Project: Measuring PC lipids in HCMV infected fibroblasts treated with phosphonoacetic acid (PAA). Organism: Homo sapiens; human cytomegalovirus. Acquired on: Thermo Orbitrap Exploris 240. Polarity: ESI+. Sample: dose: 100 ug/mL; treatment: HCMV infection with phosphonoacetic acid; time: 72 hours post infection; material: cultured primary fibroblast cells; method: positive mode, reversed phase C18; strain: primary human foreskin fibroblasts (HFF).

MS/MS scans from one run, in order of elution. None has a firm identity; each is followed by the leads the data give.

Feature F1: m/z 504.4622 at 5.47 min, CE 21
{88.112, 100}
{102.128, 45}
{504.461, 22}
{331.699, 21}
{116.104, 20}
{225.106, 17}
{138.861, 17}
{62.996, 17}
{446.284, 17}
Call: Tentative formulas, best first: C29H62NO5+ (39% of fragment height).

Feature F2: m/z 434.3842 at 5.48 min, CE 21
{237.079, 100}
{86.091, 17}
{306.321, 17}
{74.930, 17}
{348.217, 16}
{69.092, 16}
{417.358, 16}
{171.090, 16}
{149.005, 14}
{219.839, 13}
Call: Best ion formula, uncertain: C24H52NO5+. This ion alone may not settle the call.

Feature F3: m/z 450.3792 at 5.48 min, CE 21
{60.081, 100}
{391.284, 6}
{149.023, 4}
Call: Best ion formula, uncertain: C24H52NO6+. This spectrum alone may not be enough to confirm it. Confidence 0.68.

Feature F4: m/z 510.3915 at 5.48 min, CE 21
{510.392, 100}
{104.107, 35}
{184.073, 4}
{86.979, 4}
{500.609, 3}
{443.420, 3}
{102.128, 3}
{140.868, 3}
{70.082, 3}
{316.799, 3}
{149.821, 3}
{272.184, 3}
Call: A weak lead: LPC O-18:0, C26H56NO6P, [M+H]+. Confidence 0.63.
Fragment ions: m/z 510.392 C26H57NO6P+ (precursor); m/z 184.073 C5H15NO4P+; m/z 104.107 C5H14NO+; m/z 102.128 C6H16N+

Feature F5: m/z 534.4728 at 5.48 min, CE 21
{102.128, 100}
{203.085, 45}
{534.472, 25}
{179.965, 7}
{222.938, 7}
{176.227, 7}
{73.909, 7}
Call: Tentative formulas, best first: C30H64NO6+ (62% of fragment height).

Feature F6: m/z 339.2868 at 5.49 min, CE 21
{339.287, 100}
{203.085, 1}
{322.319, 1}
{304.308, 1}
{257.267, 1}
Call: Ion formula C19H40NaO3+; adduct and structure open. This ion alone may not settle the call.

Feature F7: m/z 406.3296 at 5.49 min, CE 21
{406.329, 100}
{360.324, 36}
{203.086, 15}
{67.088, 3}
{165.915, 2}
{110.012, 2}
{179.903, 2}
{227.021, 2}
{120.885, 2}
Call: Best ion formula, uncertain: C23H45NNaO3+. A better scan would help confirm this. Confidence 0.75.
Fragment ions: m/z 406.329 C23H45NNaO3+ (precursor); m/z 360.324 C22H43NNaO+ (CH2O2 lost)

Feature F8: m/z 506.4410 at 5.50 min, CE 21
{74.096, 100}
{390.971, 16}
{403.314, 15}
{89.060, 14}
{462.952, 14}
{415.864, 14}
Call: Tentative formulas, best first: C28H60NO6+ (47% of fragment height).

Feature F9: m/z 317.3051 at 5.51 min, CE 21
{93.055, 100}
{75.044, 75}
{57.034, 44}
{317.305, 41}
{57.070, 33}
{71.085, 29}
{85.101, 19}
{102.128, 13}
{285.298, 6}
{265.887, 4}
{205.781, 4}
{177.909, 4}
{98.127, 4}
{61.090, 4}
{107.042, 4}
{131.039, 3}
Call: Likely the lipid MG O-16:0 (C19H40O3, [M+H]+). Confidence 0.78.
Fragment ions: m/z 317.305 C19H41O3+ (precursor); m/z 93.055 C3H9O3+; m/z 85.101 C6H13+; m/z 75.044 C3H7O2+; m/z 71.085 C5H11+; m/z 57.070 C4H9+; m/z 57.034 C3H5O+

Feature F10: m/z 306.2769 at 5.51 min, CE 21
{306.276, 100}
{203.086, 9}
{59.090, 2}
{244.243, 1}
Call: Ion formula C18H37NNaO+; adduct and structure open. This ion alone may not settle the call.

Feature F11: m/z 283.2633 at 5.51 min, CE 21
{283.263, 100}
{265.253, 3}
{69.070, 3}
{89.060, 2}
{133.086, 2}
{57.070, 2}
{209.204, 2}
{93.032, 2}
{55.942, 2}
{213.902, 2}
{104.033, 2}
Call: C18H35O2+; most likely C18H34O2 as [M+H]+. No structure assigned. Confidence 0.85.
Fragment ions: m/z 283.263 C18H35O2+ (precursor); m/z 265.253 C18H33O+ (H2O lost); m/z 69.070 C5H9+; m/z 57.070 C4H9+

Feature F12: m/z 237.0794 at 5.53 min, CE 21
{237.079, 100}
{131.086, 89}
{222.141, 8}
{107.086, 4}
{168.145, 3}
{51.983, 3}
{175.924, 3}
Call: Tentative formulas, best first: C12H14ClN2O+ (58% of fragment height). The spectrum may be mixed.

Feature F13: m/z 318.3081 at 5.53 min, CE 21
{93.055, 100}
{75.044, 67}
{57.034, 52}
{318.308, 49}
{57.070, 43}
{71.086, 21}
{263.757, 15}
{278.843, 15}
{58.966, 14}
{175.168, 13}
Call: Likely the lipid MG O-16:0 (C19H40O3, [M+H]+). The selected precursor is its M+1 isotope peak. Confidence 0.74.

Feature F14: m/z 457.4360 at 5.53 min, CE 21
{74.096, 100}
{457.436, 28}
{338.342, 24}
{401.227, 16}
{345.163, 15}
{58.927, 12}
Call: Unassigned.

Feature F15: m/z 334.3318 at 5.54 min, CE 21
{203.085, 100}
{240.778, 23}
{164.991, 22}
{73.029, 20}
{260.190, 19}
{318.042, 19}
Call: Ion formula C19H44NO3+; adduct and structure open. This ion alone may not settle the call. Some main peaks are unassigned, so the spectrum may be mixed.
